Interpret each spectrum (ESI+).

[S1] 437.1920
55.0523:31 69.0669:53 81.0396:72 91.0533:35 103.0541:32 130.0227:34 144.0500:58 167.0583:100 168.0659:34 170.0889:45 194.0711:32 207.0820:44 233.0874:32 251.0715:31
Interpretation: Ion formula probably C24H30NaO6+. This scan alone may not settle the call. Much of the strong signal is not assigned to this ion. Elutes at 2.3 min.

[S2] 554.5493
55.0176:10[C3H3O+] 55.0538:22[C4H7+] 57.0695:100[C4H9+] 58.0651:13 69.0691:21[C5H9+] 70.0634:60 71.0844:43[C5H11+] 73.0265:14[C3H5O2+] 81.0713:14 84.0803:10 85.1003:29[C6H13+] 88.0757:50 102.0900:11 106.0828:13
Interpretation: Ion formula probably C35H72NO3+. (p = 0.88). Elutes at 2.3 min.

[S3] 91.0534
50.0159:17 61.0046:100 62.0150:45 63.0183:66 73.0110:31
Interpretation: Ion formula probably C7H7+. This scan alone may not settle the call. Much of the strong signal is not assigned to this ion. Elutes at 2.3 min.

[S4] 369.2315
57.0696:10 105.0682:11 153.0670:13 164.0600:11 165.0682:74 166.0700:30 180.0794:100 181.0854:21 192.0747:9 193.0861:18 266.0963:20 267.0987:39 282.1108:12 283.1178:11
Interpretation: By mass alone: 57.0696 C4H9+. Elutes at 2.4 min.

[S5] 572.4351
55.0504:8 57.0337:8[C3H5O+] 57.0690:100[C4H9+] 58.0732:12 59.0513:7 65.0364:8 71.0849:47[C5H11+] 73.0624:11 85.1003:26[C6H13+] 89.0580:90[C4H9O2+] 90.0625:8 91.0589:8 109.0859:9 280.2803:8
Interpretation: Tentatively CCCCCCCCCCOCCOCCOCCOCCOCCOCCOCCOCCOCCO or a related isomer (C28H58O10, [M+NH4]+). Class: Organooxygen compounds. (p = 0.56). Elutes at 2.4 min.
Possible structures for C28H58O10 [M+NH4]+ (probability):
- CCCCCCCCCCOCCOCCOCCOCCOCCOCCOCCOCCOCCO: 0.56
- not listed: 0.44

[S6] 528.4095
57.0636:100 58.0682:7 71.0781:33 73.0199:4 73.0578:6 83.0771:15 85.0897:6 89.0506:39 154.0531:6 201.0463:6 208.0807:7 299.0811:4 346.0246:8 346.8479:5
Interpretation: Ion formula probably C26H58NO9+. This scan alone may not settle the call. Much of the strong signal is not assigned to this ion. Elutes at 2.4 min.

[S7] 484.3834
55.0533:10[C4H7+] 57.0708:100[C4H9+] 58.0736:23 69.0676:7 70.0618:8 71.0851:18[C5H11+] 85.1044:9 89.0567:53 118.0673:8 161.1017:7 168.0792:6 190.9583:7 196.0182:9 246.0973:10
Interpretation: Tentatively CCCCCCCCCCOCCOCCOCCOCCOCCOCCOCCO or a related isomer (C24H50O8, [M+NH4]+). Class: Organooxygen compounds. This scan alone may not settle the call. (p = 0.54). Elutes at 2.4 min.
Possible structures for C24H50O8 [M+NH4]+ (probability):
- CCCCCCCCCCOCCOCCOCCOCCOCCOCCOCCO: 0.54
- CC(C)CCCCCCCOCCOCCOCCOCCOCCOCCOCCO: 0.03
- not listed: 0.43

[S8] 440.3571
55.0541:28[C4H7+] 57.0696:100[C4H9+] 58.0746:8 69.0695:6[C5H9+] 71.0848:7[C5H11+] 73.0628:5 77.0423:13 89.0586:21[C4H9O2+] 112.0274:6 145.0476:6[C6H9O4+] 146.0905:4 172.1106:5[C12H14N+] 181.0000:4 342.7671:5
Interpretation: Likely formula C22H46O7 ([M+NH4]+, ion C22H50NO7+). Class: Organooxygen compounds. (p = 0.81). Elutes at 2.4 min.
Possible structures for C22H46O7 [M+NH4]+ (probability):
- CCCCCCCCCCOCCOCCOCCOCCOCCOCCO: 0.50
- not listed: 0.50

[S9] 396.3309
55.0542:12[C4H7+] 57.0693:100[C4H9+] 58.0740:12 82.0288:6 85.0946:5 89.0358:4 89.0601:12[C4H9O2+] 167.0693:5 181.0863:3 183.0909:4 198.1272:8 230.0938:3 306.2566:3 393.8495:6
Interpretation: Likely formula C20H42O6 ([M+NH4]+, ion C20H46NO6+). Class: Organooxygen compounds. (p = 0.73). Elutes at 2.4 min.
Possible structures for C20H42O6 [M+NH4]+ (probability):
- 2-[2-[2-[2-(2-decoxyethoxy)ethoxy]ethoxy]ethoxy]ethanol, CCCCCCCCCCOCCOCCOCCOCCOCCO: 0.10
- not listed: 0.90

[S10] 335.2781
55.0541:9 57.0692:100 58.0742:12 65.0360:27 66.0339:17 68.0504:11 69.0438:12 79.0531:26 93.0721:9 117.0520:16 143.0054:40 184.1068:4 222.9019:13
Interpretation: The ion is C18H39O5+. This scan alone may not settle the call. Much of the strong signal is not assigned to this ion. Elutes at 2.4 min.

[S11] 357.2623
54.0391:16 55.0169:19[C3H3O+] 55.0528:100[C4H7+] 57.0322:29[C3H5O+] 57.0698:34[C4H9+] 67.0554:19[C5H7+] 69.0678:29 79.0524:39[C6H7+] 80.0623:14 91.0530:22[C7H7+] 93.0623:12 104.0490:12 193.0856:10[C11H13O3+ loss of C9H24O2] 204.0723:20
Interpretation: Ion formula probably C20H37O5+. (p = 0.59). Elutes at 2.4 min.

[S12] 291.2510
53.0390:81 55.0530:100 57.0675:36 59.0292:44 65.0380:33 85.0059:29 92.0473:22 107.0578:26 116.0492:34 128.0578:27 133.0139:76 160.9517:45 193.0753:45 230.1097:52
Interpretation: Ion formula probably C16H35O4+. This scan alone may not settle the call. Much of the strong signal is not assigned to this ion. Elutes at 2.5 min.

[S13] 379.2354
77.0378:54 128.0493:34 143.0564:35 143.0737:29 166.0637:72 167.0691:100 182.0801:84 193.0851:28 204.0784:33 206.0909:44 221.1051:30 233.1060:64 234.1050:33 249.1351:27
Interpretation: By mass alone: 128.0493 C9H6N+. Elutes at 2.5 min.

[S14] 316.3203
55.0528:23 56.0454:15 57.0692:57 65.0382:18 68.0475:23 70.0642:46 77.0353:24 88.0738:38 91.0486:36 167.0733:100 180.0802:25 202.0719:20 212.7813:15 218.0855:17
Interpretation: Likely formula C19H41NO2 ([M+H]+, ion C19H42NO2+). Elutes at 2.5 min.

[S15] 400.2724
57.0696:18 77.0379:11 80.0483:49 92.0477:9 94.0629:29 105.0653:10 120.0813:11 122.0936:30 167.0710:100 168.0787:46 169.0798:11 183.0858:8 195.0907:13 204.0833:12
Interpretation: By mass alone: 57.0696 C4H9+. Elutes at 2.5 min.

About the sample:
Organism: Antarctic bacteria
MS platform: Agilent QTOF
Study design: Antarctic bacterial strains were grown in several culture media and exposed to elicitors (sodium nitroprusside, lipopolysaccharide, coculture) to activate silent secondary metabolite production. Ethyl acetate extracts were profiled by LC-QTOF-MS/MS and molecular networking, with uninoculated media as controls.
Medium: M2
Dataset: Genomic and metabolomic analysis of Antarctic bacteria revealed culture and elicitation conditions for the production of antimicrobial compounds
Tags: Metabolome, Antarctic, Bacteria
